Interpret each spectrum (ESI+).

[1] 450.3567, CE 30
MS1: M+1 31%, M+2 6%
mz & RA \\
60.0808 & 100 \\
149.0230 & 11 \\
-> The ion is C27H48NO4+. This scan alone may not settle the call. Retention 14.1 min.
Peak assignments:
60.0808 C3H10N+
149.0230 C8H5O3+

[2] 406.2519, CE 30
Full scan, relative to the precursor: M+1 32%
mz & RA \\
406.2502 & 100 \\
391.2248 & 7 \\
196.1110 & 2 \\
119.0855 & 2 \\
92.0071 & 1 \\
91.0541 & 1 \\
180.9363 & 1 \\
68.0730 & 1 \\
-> The ion is C30H32N+. Retention 14.1 min.

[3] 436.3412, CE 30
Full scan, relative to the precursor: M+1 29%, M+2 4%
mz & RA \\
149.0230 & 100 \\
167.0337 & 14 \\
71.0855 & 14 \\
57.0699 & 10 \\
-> Likely formula C26H42O4 ([M+NH4]+, ion C26H46NO4+). Class: Benzene and substituted derivatives. Retention 14.1 min.
Peak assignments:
57.0699 C4H9+
71.0855 C5H11+
149.0230 C8H5O3+
167.0337 C8H7O4+
Candidates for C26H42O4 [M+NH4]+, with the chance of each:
Dinonyl phthalate, CCCCCCCCCOC(=O)c1ccccc1C(=O)OCCCCCCCCC 0.11
Octyl decyl phthalate, CCCCCCCCCCOC(=O)c1ccccc1C(=O)OCCCCCCCC 0.05
1-O-heptyl 2-O-undecyl benzene-1,2-dicarboxylate, CCCCCCCCCCCOC(=O)c1ccccc1C(=O)OCCCCCCC 0.04
bis(2-ethylheptyl) benzene-1,2-dicarboxylate, CCCCCC(CC)COC(=O)c1ccccc1C(=O)OCC(CC)CCCCC 0.03
not listed 0.77

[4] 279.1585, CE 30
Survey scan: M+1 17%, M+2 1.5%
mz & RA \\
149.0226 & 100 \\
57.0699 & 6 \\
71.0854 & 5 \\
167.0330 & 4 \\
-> Tentatively MEHP, CCCCC(CC)COC(=O)c1ccccc1C(=O)O (C16H22O4, [M+H]+). Class: Benzene and substituted derivatives. Retention 14.1 min.
Peak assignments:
57.0699 C4H9+
71.0854 C5H11+
149.0226 C8H5O3+
167.0330 C8H7O4+
Candidates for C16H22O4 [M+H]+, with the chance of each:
MEHP, CCCCC(CC)COC(=O)c1ccccc1C(=O)O 0.66
Octyl hydrogen phthalate, CCCCCCCCOC(=O)c1ccccc1C(=O)O 0.04
not listed 0.30

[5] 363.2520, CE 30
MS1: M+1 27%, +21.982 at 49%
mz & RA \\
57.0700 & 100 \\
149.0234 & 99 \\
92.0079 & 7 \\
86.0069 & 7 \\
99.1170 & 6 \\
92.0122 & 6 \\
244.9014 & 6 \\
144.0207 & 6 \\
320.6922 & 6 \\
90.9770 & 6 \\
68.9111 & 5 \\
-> [M+H]+ of C22H34O4; a weak lead is Diheptyl phthalate, CCCCCCCOC(=O)c1ccccc1C(=O)OCCCCCCC or something close to it. Class: Benzene and substituted derivatives. Retention 14.1 min.
Peak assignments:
57.0700 C4H9+
99.1170 C7H15+
149.0234 C8H5O3+
Candidates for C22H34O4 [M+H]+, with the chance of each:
Diisoheptyl phthalate, CC(C)CCCCOC(=O)c1ccccc1C(=O)OCCCCC(C)C 0.30
Diheptyl phthalate, CCCCCCCOC(=O)c1ccccc1C(=O)OCCCCCCC 0.13
bis(4,4-dimethylpentyl) benzene-1,2-dicarboxylate, CC(C)(C)CCCOC(=O)c1ccccc1C(=O)OCCCC(C)(C)C 0.08
bis(2-ethylpentyl) benzene-1,2-dicarboxylate, CCCC(CC)COC(=O)c1ccccc1C(=O)OCC(CC)CCC 0.05
bis(4-methylhexyl) benzene-1,2-dicarboxylate, CCC(C)CCCOC(=O)c1ccccc1C(=O)OCCCC(C)CC 0.05
not listed 0.39

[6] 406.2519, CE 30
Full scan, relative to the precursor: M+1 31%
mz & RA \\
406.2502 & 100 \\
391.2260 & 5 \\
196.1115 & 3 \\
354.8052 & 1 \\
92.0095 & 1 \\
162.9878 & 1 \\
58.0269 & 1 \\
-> The ion is C30H32N+. This scan alone may not settle the call. Retention 14.2 min.

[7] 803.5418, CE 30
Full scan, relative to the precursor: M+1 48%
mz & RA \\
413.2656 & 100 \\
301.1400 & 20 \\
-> Best ion formula, uncertain: C48H76NaO8+. Retention 14.2 min.
Peak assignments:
301.1400 C16H22NaO4+
413.2656 C24H38NaO4+

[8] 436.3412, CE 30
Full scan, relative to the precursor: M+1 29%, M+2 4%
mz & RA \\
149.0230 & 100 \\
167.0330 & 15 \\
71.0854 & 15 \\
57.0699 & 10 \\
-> Likely formula C26H42O4 ([M+NH4]+, ion C26H46NO4+). Class: Benzene and substituted derivatives. Retention 14.2 min.
Peak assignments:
57.0699 C4H9+
71.0854 C5H11+
149.0230 C8H5O3+
167.0330 C8H7O4+
Candidates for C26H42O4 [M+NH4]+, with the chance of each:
Dinonyl phthalate, CCCCCCCCCOC(=O)c1ccccc1C(=O)OCCCCCCCCC 0.11
Octyl decyl phthalate, CCCCCCCCCCOC(=O)c1ccccc1C(=O)OCCCCCCCC 0.05
1-O-heptyl 2-O-undecyl benzene-1,2-dicarboxylate, CCCCCCCCCCCOC(=O)c1ccccc1C(=O)OCCCCCCC 0.04
bis(2-ethylheptyl) benzene-1,2-dicarboxylate, CCCCCC(CC)COC(=O)c1ccccc1C(=O)OCC(CC)CCCCC 0.03
not listed 0.77

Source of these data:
Sample origin: Mus musculus
Mass spectrometer: Thermo Q Exactive Orbitrap
Preparation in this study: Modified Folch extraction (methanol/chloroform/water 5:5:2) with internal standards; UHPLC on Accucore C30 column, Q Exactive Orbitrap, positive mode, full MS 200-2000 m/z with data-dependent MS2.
This injection: dose: 100 uM; strain: 3T3-L1; treatment: branched-chain fatty acid mix (iso-FA 16:0, iso-FA 17:0, anteiso-FA 17:0); material: differentiated adipocytes (cultured cells); time: 96 h; genotype: wild type
Data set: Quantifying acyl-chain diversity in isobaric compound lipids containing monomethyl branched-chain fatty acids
